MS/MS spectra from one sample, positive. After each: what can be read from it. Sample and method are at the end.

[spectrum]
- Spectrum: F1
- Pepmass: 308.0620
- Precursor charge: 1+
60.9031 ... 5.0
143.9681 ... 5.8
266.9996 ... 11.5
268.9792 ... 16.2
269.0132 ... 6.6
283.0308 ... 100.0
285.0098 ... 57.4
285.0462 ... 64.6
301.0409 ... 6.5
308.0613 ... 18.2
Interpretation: Likely metal adduct ion. It comes off at 14.8 min.

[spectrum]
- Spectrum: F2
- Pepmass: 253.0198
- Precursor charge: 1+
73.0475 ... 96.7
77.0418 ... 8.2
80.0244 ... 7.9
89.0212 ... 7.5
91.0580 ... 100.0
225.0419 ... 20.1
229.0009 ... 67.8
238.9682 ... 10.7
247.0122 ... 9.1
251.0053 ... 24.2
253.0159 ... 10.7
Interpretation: Likely iron adduct ion: FeC7H17O4S+. It comes off at 14.8 min.

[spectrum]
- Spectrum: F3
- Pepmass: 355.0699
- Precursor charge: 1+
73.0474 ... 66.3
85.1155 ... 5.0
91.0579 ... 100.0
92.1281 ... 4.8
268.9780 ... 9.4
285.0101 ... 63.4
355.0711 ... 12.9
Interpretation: Likely siloxane background ion. It comes off at 14.8 min.

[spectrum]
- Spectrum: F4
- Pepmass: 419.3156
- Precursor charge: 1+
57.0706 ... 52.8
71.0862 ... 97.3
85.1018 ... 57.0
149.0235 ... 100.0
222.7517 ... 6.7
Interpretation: C26H43O4+; most likely C26H42O4 as [M+H]+. No structure assigned. Class: Benzene and substituted derivatives. It comes off at 14.8 min.
Annotated peaks: 57.0706 = C4H9+ | 71.0862 = C5H11+ | 85.1018 = C6H13+ | 149.0235 = C8H5O3+
Ranked candidates for C26H42O4 [M+H]+: Diisononyl phthalate, CC(C)CCCCCCOC(=O)c1ccccc1C(=O)OCCCCCCC(C)C: 30% | Bis(3,5,5-trimethylhexyl) phthalate, CC(CCOC(=O)c1ccccc1C(=O)OCCC(C)CC(C)(C)C)CC(C)(C)C: 5% | bis(2,4-dimethylheptyl) benzene-1,2-dicarboxylate, CCCC(C)CC(C)COC(=O)c1ccccc1C(=O)OCC(C)CC(C)CCC: 3% | none of these: 62%

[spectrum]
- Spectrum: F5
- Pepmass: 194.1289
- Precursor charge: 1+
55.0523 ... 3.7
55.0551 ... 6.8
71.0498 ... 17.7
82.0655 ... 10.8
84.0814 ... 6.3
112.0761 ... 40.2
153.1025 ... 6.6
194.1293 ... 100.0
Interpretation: C10H16N3O+; most likely C10H15N3O as [M+H]+. No structure assigned. It comes off at 14.8 min.
Annotated peaks: 55.0551 = C4H7+ | 71.0498 = C4H7O+ | 82.0655 = C5H8N+ | 84.0814 = C5H10N+ | 112.0761 = C6H10NO+ | 153.1025 = C8H13N2O+ | 194.1293 = C10H16N3O+ (precursor)

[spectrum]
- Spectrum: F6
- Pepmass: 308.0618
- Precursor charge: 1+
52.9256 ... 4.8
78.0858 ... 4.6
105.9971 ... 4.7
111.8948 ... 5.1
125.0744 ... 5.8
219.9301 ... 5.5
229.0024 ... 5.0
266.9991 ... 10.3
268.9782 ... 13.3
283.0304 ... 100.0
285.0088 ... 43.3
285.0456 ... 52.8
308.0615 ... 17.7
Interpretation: Likely metal adduct ion. It comes off at 14.8 min.

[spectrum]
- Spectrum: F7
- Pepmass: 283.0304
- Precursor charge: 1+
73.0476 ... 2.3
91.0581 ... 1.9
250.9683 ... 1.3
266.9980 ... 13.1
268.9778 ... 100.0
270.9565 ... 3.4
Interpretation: Likely inorganic or metal-containing ion. It comes off at 14.8 min.

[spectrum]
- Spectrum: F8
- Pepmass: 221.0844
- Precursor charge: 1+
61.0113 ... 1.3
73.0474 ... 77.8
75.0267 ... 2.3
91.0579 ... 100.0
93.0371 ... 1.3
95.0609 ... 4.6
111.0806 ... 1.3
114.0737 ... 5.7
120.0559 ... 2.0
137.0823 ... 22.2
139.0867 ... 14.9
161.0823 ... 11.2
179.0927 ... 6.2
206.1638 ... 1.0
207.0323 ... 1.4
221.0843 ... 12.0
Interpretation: Likely metal adduct ion. It comes off at 14.9 min.

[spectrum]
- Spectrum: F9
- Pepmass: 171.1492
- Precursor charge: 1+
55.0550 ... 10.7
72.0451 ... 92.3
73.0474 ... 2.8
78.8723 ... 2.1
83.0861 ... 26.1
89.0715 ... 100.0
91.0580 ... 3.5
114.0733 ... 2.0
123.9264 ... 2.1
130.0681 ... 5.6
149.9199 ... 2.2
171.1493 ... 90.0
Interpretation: C9H19N2O+; most likely C9H18N2O as [M+H]+. No structure assigned. It comes off at 14.9 min.
Annotated peaks: 55.0550 = C4H7+ | 72.0451 = C3H6NO+ | 83.0861 = C6H11+ | 89.0715 = C3H9N2O+ | 171.1493 = C9H19N2O+ (precursor)
Ranked candidates for C9H18N2O [M+H]+: 3-Cyclohexyl-1,1-dimethylurea, CN(C)C(=O)NC1CCCCC1: 14% | none of these: 86%

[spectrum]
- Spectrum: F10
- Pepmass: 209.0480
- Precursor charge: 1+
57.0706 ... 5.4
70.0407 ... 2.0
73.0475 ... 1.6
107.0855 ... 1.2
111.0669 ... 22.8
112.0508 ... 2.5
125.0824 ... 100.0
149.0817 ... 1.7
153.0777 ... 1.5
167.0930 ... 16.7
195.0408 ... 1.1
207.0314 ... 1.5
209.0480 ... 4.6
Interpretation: Small ions: 111.0669 C4H7N4+, 57.0706 C4H9+. It comes off at 14.9 min.

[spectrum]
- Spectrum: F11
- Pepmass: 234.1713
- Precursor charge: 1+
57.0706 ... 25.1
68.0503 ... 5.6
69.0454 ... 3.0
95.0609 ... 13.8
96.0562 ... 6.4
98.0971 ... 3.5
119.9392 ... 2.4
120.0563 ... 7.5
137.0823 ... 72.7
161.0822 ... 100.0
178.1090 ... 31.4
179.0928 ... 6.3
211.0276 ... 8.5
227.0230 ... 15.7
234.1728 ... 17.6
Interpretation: C12H20N5+; most likely C12H19N5 as [M+H]+. No structure assigned. It comes off at 14.9 min.
Annotated peaks: 57.0706 = C4H9+ | 68.0503 = C4H6N+ | 95.0609 = C5H7N2+ | 96.0562 = C4H6N3+ | 120.0563 = C6H6N3+ | 137.0823 = C6H9N4+ | 161.0822 = C8H9N4+ | 178.1090 = C8H12N5+ | 234.1728 = C12H20N5+ (precursor)

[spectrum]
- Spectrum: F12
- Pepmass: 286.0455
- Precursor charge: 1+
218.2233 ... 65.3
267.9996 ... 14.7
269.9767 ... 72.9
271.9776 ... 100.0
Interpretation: Likely inorganic or metal-containing ion. It comes off at 14.9 min.

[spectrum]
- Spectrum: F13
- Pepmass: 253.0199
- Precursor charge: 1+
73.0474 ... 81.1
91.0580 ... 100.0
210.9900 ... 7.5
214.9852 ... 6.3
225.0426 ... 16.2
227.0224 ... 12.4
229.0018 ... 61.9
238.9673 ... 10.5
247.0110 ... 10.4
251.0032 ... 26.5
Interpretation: Likely iron adduct ion: FeC7H17O4S+. It comes off at 14.9 min.

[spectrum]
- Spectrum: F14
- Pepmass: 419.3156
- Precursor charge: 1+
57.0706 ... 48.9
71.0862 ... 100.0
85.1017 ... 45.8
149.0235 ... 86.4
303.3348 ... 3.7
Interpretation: C26H43O4+; most likely C26H42O4 as [M+H]+. No structure assigned. Class: Benzene and substituted derivatives. It comes off at 14.9 min.
Annotated peaks: 57.0706 = C4H9+ | 71.0862 = C5H11+ | 85.1017 = C6H13+ | 149.0235 = C8H5O3+
Ranked candidates for C26H42O4 [M+H]+: Diisononyl phthalate, CC(C)CCCCCCOC(=O)c1ccccc1C(=O)OCCCCCCC(C)C: 30% | Bis(3,5,5-trimethylhexyl) phthalate, CC(CCOC(=O)c1ccccc1C(=O)OCCC(C)CC(C)(C)C)CC(C)(C)C: 5% | bis(2,4-dimethylheptyl) benzene-1,2-dicarboxylate, CCCC(C)CC(C)COC(=O)c1ccccc1C(=O)OCC(C)CC(C)CCC: 3% | none of these: 62%

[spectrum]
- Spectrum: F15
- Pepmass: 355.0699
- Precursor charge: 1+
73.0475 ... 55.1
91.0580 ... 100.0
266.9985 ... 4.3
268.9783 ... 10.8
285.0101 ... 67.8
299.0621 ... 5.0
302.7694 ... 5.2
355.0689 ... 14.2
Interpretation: Likely siloxane background ion. It comes off at 14.9 min.

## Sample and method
Source given for the study: environmental samples
Instrument: Q Exactive HF
Preparation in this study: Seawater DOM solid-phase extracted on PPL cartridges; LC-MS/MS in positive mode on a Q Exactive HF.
Method: LC-MS/MS positive mode, Q Exactive HF
Extract: PPL solid-phase extraction
Setting: incubation experiment E3
Material: seawater dissolved organic matter
Dataset: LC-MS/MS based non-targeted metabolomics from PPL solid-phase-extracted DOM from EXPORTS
Tags: DOM, LC-MS/MS
